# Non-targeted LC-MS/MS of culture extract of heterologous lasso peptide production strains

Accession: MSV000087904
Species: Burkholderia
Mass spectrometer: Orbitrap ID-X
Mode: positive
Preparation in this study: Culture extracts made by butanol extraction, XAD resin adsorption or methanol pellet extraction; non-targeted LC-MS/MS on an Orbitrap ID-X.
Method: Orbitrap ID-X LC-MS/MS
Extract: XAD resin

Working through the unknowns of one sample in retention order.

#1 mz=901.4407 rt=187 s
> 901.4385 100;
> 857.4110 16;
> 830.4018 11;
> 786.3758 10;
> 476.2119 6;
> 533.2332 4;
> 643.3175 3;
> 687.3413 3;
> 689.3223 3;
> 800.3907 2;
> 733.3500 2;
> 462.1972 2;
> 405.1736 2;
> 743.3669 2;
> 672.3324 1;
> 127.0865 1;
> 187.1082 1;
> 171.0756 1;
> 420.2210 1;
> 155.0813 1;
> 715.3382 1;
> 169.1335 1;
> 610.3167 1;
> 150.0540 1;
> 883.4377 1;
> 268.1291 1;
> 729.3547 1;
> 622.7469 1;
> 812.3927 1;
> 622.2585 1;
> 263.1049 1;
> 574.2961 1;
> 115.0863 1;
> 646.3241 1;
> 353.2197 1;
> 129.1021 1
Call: By mass alone: 169.1335 C9H17N2O+, 127.0865 C6H11N2O+. Formula: undetermined. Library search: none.

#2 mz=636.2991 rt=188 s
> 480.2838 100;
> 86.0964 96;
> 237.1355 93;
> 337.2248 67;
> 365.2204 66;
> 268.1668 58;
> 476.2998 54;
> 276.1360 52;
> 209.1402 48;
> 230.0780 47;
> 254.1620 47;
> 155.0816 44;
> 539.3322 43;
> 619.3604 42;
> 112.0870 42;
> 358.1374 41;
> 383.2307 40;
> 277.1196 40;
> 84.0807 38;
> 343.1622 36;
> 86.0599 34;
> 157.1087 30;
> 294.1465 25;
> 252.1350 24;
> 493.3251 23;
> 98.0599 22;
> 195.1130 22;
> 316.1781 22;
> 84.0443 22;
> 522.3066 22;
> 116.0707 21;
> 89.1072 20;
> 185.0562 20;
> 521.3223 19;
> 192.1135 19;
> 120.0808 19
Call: By mass alone: 157.1087 C6H13N4O+, 155.0816 C7H11N2O2+, 120.0808 C8H10N+, 116.0707 C5H10NO2+, 112.0870 C5H10N3+, 98.0599 C5H8NO+, 89.1072 C4H13N2+, 86.0964 C5H12N+, 86.0599 C4H8NO+, 84.0807 C5H10N+, 84.0443 C4H6NO+. Often a marker: 120.0808 (phenylalanine immonium), 86.0964 (leucine or isoleucine immonium), 84.0807 (lysine or pipecolate immonium); isomers are possible. Formula: undetermined. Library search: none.

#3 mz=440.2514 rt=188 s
> 70.0651 100 C4H8N+;
> 213.1237 41 C10H17N2O3+;
> 286.1768 37 C13H24N3O4+;
> 155.0816 26 C7H11N2O2+;
> 127.0866 22 C6H11N2O+;
> 297.1101 15;
> 212.1033 8 C9H14N3O3+;
> 343.1982 8 C15H27N4O5+ (loss of C5H7NO);
> 440.2506 7 precursor;
> 116.0707 7 C5H10NO2+;
> 86.0964 5 C5H12N+;
> 200.1395 5 C9H18N3O2+;
> 187.1079 5 C8H15N2O3+;
> 72.0808 5 C4H10N+;
> 183.1496 4;
> 325.1875 4;
> 309.1561 3;
> 189.1235 3;
> 173.0923 3;
> 297.1925 3;
> 86.0601 2;
> 230.1135 2;
> 219.0630 1;
> 110.0714 1;
> 84.0808 1;
> 327.1676 1;
> 201.1237 1;
> 143.1181 1;
> 184.1080 1
Call: Tentative composition C20H34N5O6+. The call may need more than this one scan.
Candidates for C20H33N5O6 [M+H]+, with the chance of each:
CCC(C)C(NC(=O)C1CCCN1)C(=O)N1CCCC1C(=O)NC(CC(N)=O)C(=O)O (in silico): 0.10
other: 0.90

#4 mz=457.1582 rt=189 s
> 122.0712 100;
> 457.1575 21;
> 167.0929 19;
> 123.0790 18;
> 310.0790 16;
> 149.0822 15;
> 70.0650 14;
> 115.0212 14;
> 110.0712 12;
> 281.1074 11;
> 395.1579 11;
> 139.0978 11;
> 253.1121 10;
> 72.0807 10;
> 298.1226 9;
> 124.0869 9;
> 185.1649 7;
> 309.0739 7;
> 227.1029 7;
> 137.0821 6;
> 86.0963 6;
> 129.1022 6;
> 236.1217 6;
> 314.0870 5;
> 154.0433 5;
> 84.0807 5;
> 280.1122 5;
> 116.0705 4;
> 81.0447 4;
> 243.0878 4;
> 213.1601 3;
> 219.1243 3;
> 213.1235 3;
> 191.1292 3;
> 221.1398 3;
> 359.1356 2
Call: By mass alone: 167.0929 C7H11N4O+, 149.0822 C7H9N4+, 139.0978 C6H11N4+, 137.0821 C6H9N4+, 129.1022 C6H13N2O+, 124.0869 C6H10N3+, 122.0712 C6H8N3+, 110.0712 C5H8N3+, 86.0963 C5H12N+, 72.0807 C4H10N+, 70.0650 C4H8N+. Tentative formulas, best first: C19H29N4O5S2+, score 0.21; C19H21N8O6+, score 0.09. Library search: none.

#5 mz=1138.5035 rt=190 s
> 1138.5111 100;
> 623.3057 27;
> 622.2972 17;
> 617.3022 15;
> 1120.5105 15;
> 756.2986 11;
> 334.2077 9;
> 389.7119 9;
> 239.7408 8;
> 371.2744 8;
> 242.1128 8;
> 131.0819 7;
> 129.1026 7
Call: By mass alone: 131.0819 C5H11N2O2+, 129.1026 C6H13N2O+. Formula: undetermined. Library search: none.

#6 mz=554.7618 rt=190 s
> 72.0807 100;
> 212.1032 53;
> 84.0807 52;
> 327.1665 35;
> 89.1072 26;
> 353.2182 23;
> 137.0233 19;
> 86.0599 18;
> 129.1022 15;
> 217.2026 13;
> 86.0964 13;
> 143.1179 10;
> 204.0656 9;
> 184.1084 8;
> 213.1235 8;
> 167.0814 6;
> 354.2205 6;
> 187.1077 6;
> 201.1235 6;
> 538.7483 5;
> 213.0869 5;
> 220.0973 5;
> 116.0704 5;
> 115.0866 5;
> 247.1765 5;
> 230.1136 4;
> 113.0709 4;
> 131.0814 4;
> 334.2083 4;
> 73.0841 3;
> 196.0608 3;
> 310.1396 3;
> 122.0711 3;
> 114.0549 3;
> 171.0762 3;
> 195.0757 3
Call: By mass alone: 143.1179 C7H15N2O+, 129.1022 C6H13N2O+, 89.1072 C4H13N2+, 86.0964 C5H12N+, 86.0599 C4H8NO+, 84.0807 C5H10N+, 72.0807 C4H10N+. Often a marker: 84.0807 (lysine or pipecolate immonium); isomers are possible. Formula: undetermined. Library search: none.

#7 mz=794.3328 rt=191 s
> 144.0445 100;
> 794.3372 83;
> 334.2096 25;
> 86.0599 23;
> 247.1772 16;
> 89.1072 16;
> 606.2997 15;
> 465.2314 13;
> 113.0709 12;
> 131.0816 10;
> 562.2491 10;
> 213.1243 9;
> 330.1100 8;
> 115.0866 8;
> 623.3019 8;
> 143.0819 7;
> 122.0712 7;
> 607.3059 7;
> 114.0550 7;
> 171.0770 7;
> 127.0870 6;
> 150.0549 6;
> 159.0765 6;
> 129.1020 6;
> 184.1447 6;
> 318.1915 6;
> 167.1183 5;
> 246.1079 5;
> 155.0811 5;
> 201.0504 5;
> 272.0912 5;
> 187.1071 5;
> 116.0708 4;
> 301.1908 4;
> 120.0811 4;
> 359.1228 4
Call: By mass alone: 171.0770 C7H11N2O3+, 167.1183 C9H15N2O+, 159.0765 C6H11N2O3+, 143.0819 C6H11N2O2+, 131.0816 C5H11N2O2+, 127.0870 C6H11N2O+, 122.0712 C6H8N3+, 115.0866 C5H11N2O+, 114.0550 C5H8NO2+, 113.0709 C5H9N2O+, 89.1072 C4H13N2+, 86.0599 C4H8NO+. Formula: undetermined. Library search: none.

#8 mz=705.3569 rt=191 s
> 156.0793 100 C9H11NNa+;
> 169.1365 51;
> 86.0612 46;
> 110.0729 37;
> 86.0976 33;
> 84.0819 33;
> 269.1659 29 C17H21N2O+;
> 338.1411 22;
> 213.1274 20 C15H17O+;
> 122.0732 19 C8H10O+•;
> 409.2162 16;
> 115.0882 16;
> 360.1991 15;
> 89.1087 15;
> 437.2117 14;
> 129.1045 13;
> 189.0885 12;
> 155.0834 11;
> 150.0566 11;
> 245.1335 11;
> 171.0777 10 C10H12NaO+;
> 116.0718 10;
> 98.0611 9;
> 127.0873 9 C6H11N2O+;
> 137.0246 9;
> 84.0453 9 C4H6NO+;
> 131.0831 9;
> 334.2130 8;
> 143.0833 8;
> 113.0721 8;
> 187.1098 7 C11H16NaO+;
> 217.1376 7;
> 197.1311 7;
> 184.1478 7;
> 114.0563 6;
> 251.1549 6 C17H19N2+
Call: Tentative composition C30H50N8NaO10+. This ion alone may not settle the call.

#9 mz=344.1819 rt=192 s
> 146.0925 100 C5H12N3O2+;
> 72.0807 45 C4H10N+;
> 98.0600 43 C5H8NO+;
> 84.0807 38 C5H10N+;
> 97.0521 28;
> 129.1023 27 C6H13N2O+;
> 344.1834 17 precursor;
> 70.0651 16 C4H8N+;
> 86.0600 16 C4H8NO+;
> 87.0439 13 C4H7O2+;
> 217.2031 13;
> 86.0964 11 C5H12N+;
> 116.0707 8 C5H10NO2+;
> 89.1072 7 C4H13N2+;
> 89.0596 7 C4H9O2+;
> 120.0807 6 C8H10N+;
> 141.0548 6 C7H9O3+;
> 68.0494 5 C4H6N+;
> 99.0441 5 C5H7O2+;
> 104.0707 5 C4H10NO2+;
> 181.0861 5 C10H13O3+;
> 200.1762 5 C10H22N3O+;
> 137.0958 5 C9H13O+;
> 133.0860 5;
> 257.1213 4;
> 96.0443 4;
> 91.0643 3;
> 128.0818 3;
> 81.0334 3;
> 60.0556 3;
> 84.0444 3;
> 123.0438 3;
> 140.0701 3;
> 203.1032 3;
> 201.1248 3;
> 122.0713 2
Call: C15H26N3O6+; most likely C15H27N3O7 as [M+H-H2O]+. No structure assigned. This scan alone may not settle the call.

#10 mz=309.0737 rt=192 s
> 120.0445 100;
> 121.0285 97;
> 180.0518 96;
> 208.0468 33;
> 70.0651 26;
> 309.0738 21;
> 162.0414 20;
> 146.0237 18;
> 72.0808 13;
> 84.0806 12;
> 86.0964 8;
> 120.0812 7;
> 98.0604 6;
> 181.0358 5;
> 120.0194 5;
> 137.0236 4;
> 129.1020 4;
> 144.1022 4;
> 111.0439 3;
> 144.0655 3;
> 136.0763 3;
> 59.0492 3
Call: By mass alone: 120.0812 C8H10N+, 98.0604 C5H8NO+, 86.0964 C5H12N+, 84.0806 C5H10N+, 72.0808 C4H10N+, 70.0651 C4H8N+. Often a marker: 70.0651 (proline immonium); isomers are possible. Tentative formulas, best first: C14H17N2O2S2+, score 0.10. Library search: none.

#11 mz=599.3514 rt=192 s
> 599.3509 100 precursor;
> 169.1335 77 C9H17N2O+;
> 197.1283 57 C10H17N2O2+;
> 86.0962 47 C5H12N+;
> 484.3237 36 C22H42N7O5+;
> 84.0806 29 C5H10N+;
> 273.1196 23 C10H17N4O5+;
> 86.0598 20 C4H8NO+;
> 115.0864 18 C5H11N2O+;
> 253.1658 15;
> 386.2042 15 C16H28N5O6+;
> 89.1071 14 C4H13N2+;
> 466.3134 14;
> 132.1018 14 C6H14NO2+;
> 290.1463 11 C10H20N5O5+;
> 310.2130 11 C16H28N3O3+;
> 213.1240 9 C10H17N2O3+;
> 129.1019 9 C6H13N2O+;
> 185.1648 9 C10H21N2O+;
> 175.1194 8 C6H15N4O2+;
> 112.0866 8 C5H10N3+;
> 300.1559 7;
> 122.0711 7 C6H8N3+;
> 113.0707 7 C5H9N2O+;
> 84.0442 7 C4H6NO+;
> 231.0975 6 C9H15N2O5+;
> 137.0232 6 C7H5O3+;
> 254.1497 6 C12H20N3O3+;
> 131.0814 5 C5H11N2O2+;
> 582.3242 5 C26H44N7O8+ (loss of NH3);
> 449.2880 5;
> 150.0550 5 C8H8NO2+;
> 116.0704 5 C5H10NO2+;
> 271.1775 4 C12H23N4O3+;
> 143.1177 4 C7H15N2O+;
> 127.0866 4 C6H11N2O+
Call: Tentative composition C26H47N8O8+.

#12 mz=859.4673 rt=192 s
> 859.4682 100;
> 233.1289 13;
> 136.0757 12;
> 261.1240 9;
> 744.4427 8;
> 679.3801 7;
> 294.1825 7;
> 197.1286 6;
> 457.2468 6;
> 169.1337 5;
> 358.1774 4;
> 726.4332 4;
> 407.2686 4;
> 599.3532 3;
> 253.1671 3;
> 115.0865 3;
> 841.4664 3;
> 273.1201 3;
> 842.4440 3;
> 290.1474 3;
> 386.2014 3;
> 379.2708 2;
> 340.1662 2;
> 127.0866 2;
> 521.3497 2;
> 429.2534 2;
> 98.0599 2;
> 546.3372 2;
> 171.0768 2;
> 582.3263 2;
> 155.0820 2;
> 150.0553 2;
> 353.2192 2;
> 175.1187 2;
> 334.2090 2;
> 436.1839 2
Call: By mass alone: 171.0768 C7H11N2O3+, 169.1337 C9H17N2O+, 155.0820 C7H11N2O2+, 136.0757 C8H10NO+, 127.0866 C6H11N2O+, 115.0865 C5H11N2O+, 98.0599 C5H8NO+. Often a marker: 136.0757 (tyrosine immonium); isomers are possible. Formula: undetermined. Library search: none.

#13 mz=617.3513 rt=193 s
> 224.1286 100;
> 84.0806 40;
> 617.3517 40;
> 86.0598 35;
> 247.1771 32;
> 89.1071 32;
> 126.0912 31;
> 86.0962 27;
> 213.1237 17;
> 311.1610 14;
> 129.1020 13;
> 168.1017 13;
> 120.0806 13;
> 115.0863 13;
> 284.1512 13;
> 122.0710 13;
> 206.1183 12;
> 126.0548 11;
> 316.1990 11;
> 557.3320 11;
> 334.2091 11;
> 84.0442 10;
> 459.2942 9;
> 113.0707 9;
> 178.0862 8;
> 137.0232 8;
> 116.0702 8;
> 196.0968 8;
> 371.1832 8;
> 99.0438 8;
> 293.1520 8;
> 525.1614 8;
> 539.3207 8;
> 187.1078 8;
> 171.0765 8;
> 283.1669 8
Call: By mass alone: 171.0765 C7H11N2O3+, 126.0912 C7H12NO+, 126.0548 C6H8NO2+, 122.0710 C6H8N3+, 120.0806 C8H10N+, 116.0702 C5H10NO2+, 115.0863 C5H11N2O+, 113.0707 C5H9N2O+, 89.1071 C4H13N2+, 86.0962 C5H12N+, 86.0598 C4H8NO+, 84.0806 C5H10N+, 84.0442 C4H6NO+. Often a marker: 86.0962 (leucine or isoleucine immonium), 84.0806 (lysine or pipecolate immonium); isomers are possible. Tentative formulas, best first: C27H49N6O10+, score 0.23. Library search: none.

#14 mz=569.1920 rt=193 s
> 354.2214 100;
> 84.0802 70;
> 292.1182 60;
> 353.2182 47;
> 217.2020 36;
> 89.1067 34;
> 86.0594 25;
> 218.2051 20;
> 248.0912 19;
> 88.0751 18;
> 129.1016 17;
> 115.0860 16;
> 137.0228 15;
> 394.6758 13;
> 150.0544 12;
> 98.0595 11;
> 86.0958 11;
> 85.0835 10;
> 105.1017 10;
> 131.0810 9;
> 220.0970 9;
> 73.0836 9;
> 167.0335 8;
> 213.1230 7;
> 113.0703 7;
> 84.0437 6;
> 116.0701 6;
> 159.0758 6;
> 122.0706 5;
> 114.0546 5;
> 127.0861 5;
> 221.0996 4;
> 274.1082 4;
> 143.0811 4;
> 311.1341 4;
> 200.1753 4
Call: By mass alone: 131.0810 C5H11N2O2+, 116.0701 C5H10NO2+, 115.0860 C5H11N2O+, 105.1017 C4H13N2O+, 89.1067 C4H13N2+, 88.0751 C4H10NO+, 86.0958 C5H12N+, 86.0594 C4H8NO+, 84.0802 C5H10N+. Often a marker: 84.0802 (lysine or pipecolate immonium); isomers are possible. Formula: undetermined. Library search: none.

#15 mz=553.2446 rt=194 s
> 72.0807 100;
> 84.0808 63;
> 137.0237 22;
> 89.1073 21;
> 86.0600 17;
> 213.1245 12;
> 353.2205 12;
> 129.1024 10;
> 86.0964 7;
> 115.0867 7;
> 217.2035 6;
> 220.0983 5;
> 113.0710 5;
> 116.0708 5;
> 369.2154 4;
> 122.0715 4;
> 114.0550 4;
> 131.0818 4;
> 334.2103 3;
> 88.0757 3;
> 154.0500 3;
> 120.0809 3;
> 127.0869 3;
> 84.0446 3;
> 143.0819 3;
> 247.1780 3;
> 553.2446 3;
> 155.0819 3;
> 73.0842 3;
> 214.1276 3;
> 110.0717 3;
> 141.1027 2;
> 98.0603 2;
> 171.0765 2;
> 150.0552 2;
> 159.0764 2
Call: By mass alone: 129.1024 C6H13N2O+, 115.0867 C5H11N2O+, 89.1073 C4H13N2+, 86.0964 C5H12N+, 86.0600 C4H8NO+, 84.0808 C5H10N+, 72.0807 C4H10N+. Often a marker: 84.0808 (lysine or pipecolate immonium); isomers are possible. Formula: undetermined. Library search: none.

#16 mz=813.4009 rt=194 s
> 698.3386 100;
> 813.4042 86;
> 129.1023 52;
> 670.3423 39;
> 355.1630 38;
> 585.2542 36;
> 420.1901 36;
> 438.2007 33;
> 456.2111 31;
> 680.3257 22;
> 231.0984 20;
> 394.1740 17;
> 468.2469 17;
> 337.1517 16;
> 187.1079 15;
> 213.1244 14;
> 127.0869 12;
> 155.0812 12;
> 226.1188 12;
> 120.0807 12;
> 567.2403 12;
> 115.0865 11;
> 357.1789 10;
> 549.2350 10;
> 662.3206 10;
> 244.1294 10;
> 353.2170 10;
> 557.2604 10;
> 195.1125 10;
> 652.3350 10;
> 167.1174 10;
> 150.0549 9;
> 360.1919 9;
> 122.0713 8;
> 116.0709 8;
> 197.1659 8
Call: By mass alone: 129.1023 C6H13N2O+, 127.0869 C6H11N2O+, 122.0713 C6H8N3+, 120.0807 C8H10N+, 116.0709 C5H10NO2+, 115.0865 C5H11N2O+. Formula: undetermined. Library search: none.
